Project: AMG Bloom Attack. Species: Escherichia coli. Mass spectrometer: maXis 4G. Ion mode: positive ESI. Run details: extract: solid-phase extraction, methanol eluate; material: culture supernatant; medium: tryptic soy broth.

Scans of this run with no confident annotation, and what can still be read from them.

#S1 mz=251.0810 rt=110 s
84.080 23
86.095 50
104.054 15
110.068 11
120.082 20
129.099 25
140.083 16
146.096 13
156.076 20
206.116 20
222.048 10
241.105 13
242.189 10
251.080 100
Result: The ion is C10H16N2NaO2S+. Another ion of the same compound would help confirm this.

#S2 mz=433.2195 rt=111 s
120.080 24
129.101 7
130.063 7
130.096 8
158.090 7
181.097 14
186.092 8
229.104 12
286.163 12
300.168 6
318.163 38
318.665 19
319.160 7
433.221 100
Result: Best ion formula, uncertain: C20H29N6O5+. A better scan would help confirm this.
Peak assignments: 120.080 C8H10N+; 129.101 C6H13N2O+; 130.063 C9H8N+; 181.097 C9H13N2O2+; 186.092 C12H12NO+; 229.104 C7H13N6O3+; 433.221 C20H29N6O5+ (precursor)
Possible structures for C20H28N6O5 [M+H]+ (probability): PyroGlu-Phe-Arg, NC(N)=NCCCC(NC(=O)C(Cc1ccccc1)NC(=O)C1CCC(=O)N1)C(=O)O (0.24); something else (0.76)

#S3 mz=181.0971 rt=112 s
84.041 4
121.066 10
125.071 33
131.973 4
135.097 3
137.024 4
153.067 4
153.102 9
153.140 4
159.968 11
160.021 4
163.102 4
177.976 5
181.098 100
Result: Best ion formula, uncertain: C9H13N2O2+. May be an in-source fragment.

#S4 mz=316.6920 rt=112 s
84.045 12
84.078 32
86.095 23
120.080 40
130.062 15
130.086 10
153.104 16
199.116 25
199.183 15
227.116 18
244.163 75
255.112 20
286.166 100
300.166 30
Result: Fragments with one fitting formula: 86.095 C5H12N+, 84.045 C4H6NO+. Often a marker: 86.095 (leucine or isoleucine immonium); isomers are possible.

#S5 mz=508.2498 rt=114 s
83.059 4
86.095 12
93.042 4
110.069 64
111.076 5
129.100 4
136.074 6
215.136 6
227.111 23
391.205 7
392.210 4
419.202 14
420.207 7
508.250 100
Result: Ion C22H34N7O7+, likely [M+H]+ of C22H33N7O7; structure open. Class: Polypeptides.
Peak assignments: 83.059 C4H7N2+; 86.095 C5H12N+; 110.069 C5H8N3+; 419.202 C19H27N6O5+ (C3H7NO2 lost); 508.250 C22H34N7O7+ (precursor)
Possible structures for C22H33N7O7 [M+H]+ (probability): CCC(C)C(NC(=O)CNC(=O)C1CCC(=O)N1)C(=O)NC(Cc1cnc[nH]1)C(=O)NC(C)C(=O)O (in silico) (0.21); something else (0.79)

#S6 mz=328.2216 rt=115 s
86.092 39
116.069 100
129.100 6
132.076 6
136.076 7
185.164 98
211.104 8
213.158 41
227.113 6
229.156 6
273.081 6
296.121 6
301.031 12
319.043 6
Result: Tentatively Ile-Val-Pro, CCC(C)C(N)C(=O)NC(C(=O)N1CCCC1C(=O)O)C(C)C or a related isomer (C16H29N3O4, [M+H]+). Class: Carboxylic acids and derivatives.
Peak assignments: 116.069 C5H10NO2+; 132.076 C4H10N3O2+; 136.076 C8H10NO+; 185.164 C10H21N2O+; 213.158 C11H21N2O2+
Possible structures for C16H29N3O4 [M+H]+ (probability): Val-Leu-Pro, CC(C)CC(NC(=O)C(N)C(C)C)C(=O)N1CCCC1C(=O)O (0.29); Val-Ile-Pro, CCC(C)C(NC(=O)C(N)C(C)C)C(=O)N1CCCC1C(=O)O (0.14); Ile-Val-Pro, CCC(C)C(N)C(=O)NC(C(=O)N1CCCC1C(=O)O)C(C)C (0.06); Leu-Val-Pro, CC(C)CC(N)C(=O)NC(C(=O)N1CCCC1C(=O)O)C(C)C (0.05); something else (0.46)

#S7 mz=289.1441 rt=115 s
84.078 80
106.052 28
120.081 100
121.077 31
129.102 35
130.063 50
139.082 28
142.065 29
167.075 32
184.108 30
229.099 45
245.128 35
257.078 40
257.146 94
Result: Fragments with one fitting formula: 120.081 C8H10N+. Often a marker: 120.081 (phenylalanine immonium); isomers are possible.

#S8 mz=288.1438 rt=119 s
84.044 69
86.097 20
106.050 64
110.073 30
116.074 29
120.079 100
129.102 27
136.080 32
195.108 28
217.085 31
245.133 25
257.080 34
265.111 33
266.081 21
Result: Fragments with one fitting formula: 86.097 C5H12N+, 84.044 C4H6NO+. Often a marker: 86.097 (leucine or isoleucine immonium), 84.044 (glutamate or glutamine fragment); isomers are possible. Tentative formulas, best first: C13H22NO6+ (50% of fragment height).

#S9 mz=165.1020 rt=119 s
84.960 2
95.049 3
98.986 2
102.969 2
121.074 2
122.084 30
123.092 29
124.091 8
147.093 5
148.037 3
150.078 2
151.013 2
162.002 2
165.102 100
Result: Ion C9H13N2O+, likely [M+H]+ of C9H12N2O; structure open. Class: Diazines. A better scan would help confirm this.
Peak assignments: 95.049 C6H7O+ (C3H6N2 lost); 123.092 C7H11N2+ (C2H2O lost); 147.093 C9H11N2+ (H2O lost); 165.102 C9H13N2O+ (precursor)

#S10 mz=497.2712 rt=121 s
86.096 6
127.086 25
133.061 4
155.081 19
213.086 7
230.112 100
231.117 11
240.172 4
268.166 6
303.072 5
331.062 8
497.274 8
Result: Tentatively CCC(C)C(NC(=O)C1CCCN1C(=O)CN)C(=O)N1CCCC1C(=O)NC(CC(N)=O)C(=O)O or a related isomer (C22H36N6O7, [M+H]+). Class: Polypeptides.
Peak assignments: 86.096 C5H12N+; 127.086 C6H11N2O+; 155.081 C7H11N2O2+; 230.112 C9H16N3O4+; 268.166 C13H22N3O3+; 497.274 C22H37N6O7+ (precursor)
Possible structures for C22H36N6O7 [M+H]+ (probability): CCC(C)C(NC(=O)C1CCCN1C(=O)CN)C(=O)N1CCCC1C(=O)NC(CC(N)=O)C(=O)O (0.30); CC(C)CC(NC(=O)C1CCCN1C(=O)CN)C(=O)N1CCCC1C(=O)NC(CC(N)=O)C(=O)O (in silico) (0.10); something else (0.60)

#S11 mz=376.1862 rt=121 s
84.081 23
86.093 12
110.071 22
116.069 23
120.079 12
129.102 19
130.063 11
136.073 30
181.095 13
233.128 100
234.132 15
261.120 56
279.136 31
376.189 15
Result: Best ion formula, uncertain: C19H26N3O5+.
Peak assignments: 84.081 C5H10N+; 110.071 C5H8N3+; 116.069 C5H10NO2+; 129.102 C6H13N2O+; 130.063 C9H8N+; 233.128 C13H17N2O2+; 261.120 C14H17N2O3+; 376.189 C19H26N3O5+ (precursor)
Possible structures for C19H25N3O5 [M+H]+ (probability): Pro-Tyr-Pro, O=C(NC(Cc1ccc(O)cc1)C(=O)N1CCCC1C(=O)O)C1CCCN1 (0.20); O=C(NC(Cc1cccc(O)c1)C(=O)N1CCCC1C(=O)O)C1CCCN1 (in silico) (0.04); O=C(NC(Cc1ccccc1O)C(=O)N1CCCC1C(=O)O)C1CCCN1 (in silico) (0.04); something else (0.72)

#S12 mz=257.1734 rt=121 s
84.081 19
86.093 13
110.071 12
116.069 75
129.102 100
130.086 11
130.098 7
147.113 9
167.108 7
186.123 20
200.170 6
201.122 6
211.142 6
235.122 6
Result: Fragments with one fitting formula: 84.081 C5H10N+. Often a marker: 84.081 (lysine or pipecolate immonium); isomers are possible.

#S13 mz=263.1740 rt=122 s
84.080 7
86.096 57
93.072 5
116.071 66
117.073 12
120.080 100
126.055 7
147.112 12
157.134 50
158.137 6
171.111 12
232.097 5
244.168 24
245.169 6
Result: Ion C15H23N2O2+, likely [M+H]+ of C15H22N2O2; structure open. A better scan would help confirm this.
Peak assignments: 84.080 C5H10N+; 86.096 C5H12N+; 116.071 C5H10NO2+; 120.080 C8H10N+; 126.055 C6H8NO2+; 147.112 C6H15N2O2+; 157.134 C8H17N2O+; 171.111 C8H15N2O2+ (C7H8 lost)

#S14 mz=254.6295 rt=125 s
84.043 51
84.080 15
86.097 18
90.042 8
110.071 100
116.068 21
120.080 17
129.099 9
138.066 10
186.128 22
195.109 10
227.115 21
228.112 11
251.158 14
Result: No annotation.

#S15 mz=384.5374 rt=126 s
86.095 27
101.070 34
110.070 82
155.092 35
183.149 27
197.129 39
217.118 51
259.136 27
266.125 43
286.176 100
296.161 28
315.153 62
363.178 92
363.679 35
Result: Fragments with one fitting formula: 101.070 C4H9N2O+, 86.095 C5H12N+. Often a marker: 86.095 (leucine or isoleucine immonium); isomers are possible.

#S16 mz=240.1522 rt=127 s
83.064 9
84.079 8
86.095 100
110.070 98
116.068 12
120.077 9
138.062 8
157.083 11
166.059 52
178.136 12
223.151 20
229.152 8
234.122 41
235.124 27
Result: Fragments with one fitting formula: 86.095 C5H12N+, 84.079 C5H10N+. Often a marker: 86.095 (leucine or isoleucine immonium); isomers are possible.

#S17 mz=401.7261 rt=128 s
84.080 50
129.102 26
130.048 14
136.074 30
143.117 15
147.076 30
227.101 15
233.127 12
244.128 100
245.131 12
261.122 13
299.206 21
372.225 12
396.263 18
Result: Fragments with one fitting formula: 84.080 C5H10N+. Often a marker: 84.080 (lysine or pipecolate immonium); isomers are possible.

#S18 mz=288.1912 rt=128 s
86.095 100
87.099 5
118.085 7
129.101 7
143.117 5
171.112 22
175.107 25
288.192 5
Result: Tentatively Ile-Gly-Val, CCC(C)C(N)C(=O)NCC(=O)NC(C(=O)O)C(C)C or a related isomer (C13H25N3O4, [M+H]+). Class: Polypeptides.
Peak assignments: 86.095 C5H12N+; 118.085 C5H12NO2+; 129.101 C6H13N2O+; 143.117 C7H15N2O+; 171.112 C8H15N2O2+; 175.107 C7H15N2O3+; 288.192 C13H26N3O4+ (precursor)
Possible structures for C13H25N3O4 [M+H]+ (probability): Ile-Gly-Val, CCC(C)C(N)C(=O)NCC(=O)NC(C(=O)O)C(C)C (0.56); Leu-Gly-Val, CC(C)CC(N)C(=O)NCC(=O)NC(C(=O)O)C(C)C (0.06); something else (0.38)

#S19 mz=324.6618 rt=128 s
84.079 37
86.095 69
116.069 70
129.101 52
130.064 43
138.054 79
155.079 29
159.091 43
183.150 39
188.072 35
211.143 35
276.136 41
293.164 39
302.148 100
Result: Fragments with one fitting formula: 116.069 C5H10NO2+, 86.095 C5H12N+, 84.079 C5H10N+. Often a marker: 86.095 (leucine or isoleucine immonium), 84.079 (lysine or pipecolate immonium); isomers are possible.

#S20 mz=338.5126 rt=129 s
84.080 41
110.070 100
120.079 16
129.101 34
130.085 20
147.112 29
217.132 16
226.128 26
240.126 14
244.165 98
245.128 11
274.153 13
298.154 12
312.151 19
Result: Fragments with one fitting formula: 84.080 C5H10N+. Often a marker: 84.080 (lysine or pipecolate immonium); isomers are possible.

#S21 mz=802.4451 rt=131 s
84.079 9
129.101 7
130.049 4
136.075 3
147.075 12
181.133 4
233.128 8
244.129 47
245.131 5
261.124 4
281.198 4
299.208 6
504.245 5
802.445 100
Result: Tentatively CC(NC(=O)C(N)CCCCN)C(=O)NC(C(=O)N1CCCC1C(=O)NC(Cc1ccc(O)cc1)C(=O)N1CCCC1C(=O)NC(CCC(N)=O)C(=O)O)C(C)C or a related isomer (C38H59N9O10, [M+H]+). Class: Carboxylic acids and derivatives.
Peak assignments: 84.079 C5H10N+; 129.101 C6H13N2O+; 130.049 C5H8NO3+; 136.075 C8H10NO+; 147.075 C5H11N2O3+; 181.133 C10H17N2O+; 233.128 C13H17N2O2+; 299.208 C14H27N4O3+; 802.445 C38H60N9O10+ (precursor)
Possible structures for C38H59N9O10 [M+H]+ (probability): CC(NC(=O)C(N)CCCCN)C(=O)NC(C(=O)N1CCCC1C(=O)NC(Cc1ccc(O)cc1)C(=O)N1CCCC1C(=O)NC(CCC(N)=O)C(=O)O)C(C)C (0.56); something else (0.44)

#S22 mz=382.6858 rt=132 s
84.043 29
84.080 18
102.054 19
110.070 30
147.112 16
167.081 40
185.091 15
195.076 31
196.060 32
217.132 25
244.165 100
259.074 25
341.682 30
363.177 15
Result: Fragments with one fitting formula: 102.054 C4H8NO2+, 84.080 C5H10N+. Often a marker: 84.080 (lysine or pipecolate immonium); isomers are possible.

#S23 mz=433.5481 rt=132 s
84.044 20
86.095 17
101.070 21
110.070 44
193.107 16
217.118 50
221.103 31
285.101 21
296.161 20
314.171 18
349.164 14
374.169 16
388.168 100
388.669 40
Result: Fragments with one fitting formula: 101.070 C4H9N2O+, 86.095 C5H12N+. Often a marker: 86.095 (leucine or isoleucine immonium); isomers are possible.

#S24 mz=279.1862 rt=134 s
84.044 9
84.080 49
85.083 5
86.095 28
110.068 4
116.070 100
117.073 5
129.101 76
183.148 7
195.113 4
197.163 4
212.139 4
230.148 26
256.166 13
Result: Fragments with one fitting formula: 116.070 C5H10NO2+, 86.095 C5H12N+, 84.080 C5H10N+. Often a marker: 86.095 (leucine or isoleucine immonium), 84.080 (lysine or pipecolate immonium); isomers are possible.

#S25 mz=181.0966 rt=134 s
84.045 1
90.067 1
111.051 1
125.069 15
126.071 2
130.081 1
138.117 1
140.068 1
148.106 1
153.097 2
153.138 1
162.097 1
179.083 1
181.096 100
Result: The ion is C9H13N2O2+. A better scan would help confirm this.
Peak assignments: 84.045 C4H6NO+ (C5H7NO lost); 125.069 C6H9N2O+ (C3H4O lost); 181.096 C9H13N2O2+ (precursor)

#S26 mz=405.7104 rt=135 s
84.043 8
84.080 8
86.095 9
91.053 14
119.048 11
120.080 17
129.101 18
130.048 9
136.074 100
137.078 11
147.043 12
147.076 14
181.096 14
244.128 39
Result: Fragments with one fitting formula: 86.095 C5H12N+, 84.080 C5H10N+.

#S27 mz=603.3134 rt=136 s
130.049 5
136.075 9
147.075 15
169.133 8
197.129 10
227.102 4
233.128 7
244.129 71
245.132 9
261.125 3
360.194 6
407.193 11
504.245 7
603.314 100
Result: [M+H]+ of C29H42N6O8; probably CC(C)C(N)C(=O)N1CCCC1C(=O)NC(Cc1ccc(O)cc1)C(=O)N1CCCC1C(=O)NC(CCC(N)=O)C(=O)O or a near isomer. Class: Polypeptides.
Peak assignments: 130.049 C5H8NO3+; 136.075 C8H10NO+; 147.075 C5H11N2O3+; 169.133 C9H17N2O+; 197.129 C10H17N2O2+; 233.128 C13H17N2O2+; 244.129 C10H18N3O4+; 504.245 C24H34N5O7+ (C5H9NO lost); 603.314 C29H43N6O8+ (precursor)
Possible structures for C29H42N6O8 [M+H]+ (probability): CC(C)C(N)C(=O)N1CCCC1C(=O)NC(Cc1ccc(O)cc1)C(=O)N1CCCC1C(=O)NC(CCC(N)=O)C(=O)O (0.77); something else (0.23)

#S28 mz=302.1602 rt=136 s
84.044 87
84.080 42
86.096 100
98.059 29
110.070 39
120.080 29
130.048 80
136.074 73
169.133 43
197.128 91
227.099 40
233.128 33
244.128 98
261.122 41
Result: Fragments with one fitting formula: 86.096 C5H12N+, 84.080 C5H10N+. Often a marker: 86.096 (leucine or isoleucine immonium), 84.080 (lysine or pipecolate immonium); isomers are possible.

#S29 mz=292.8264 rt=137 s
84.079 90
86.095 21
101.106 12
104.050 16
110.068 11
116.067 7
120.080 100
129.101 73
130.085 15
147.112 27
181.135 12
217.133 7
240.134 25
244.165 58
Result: Fragments with one fitting formula: 86.095 C5H12N+, 84.079 C5H10N+. Often a marker: 86.095 (leucine or isoleucine immonium), 84.079 (lysine or pipecolate immonium); isomers are possible.
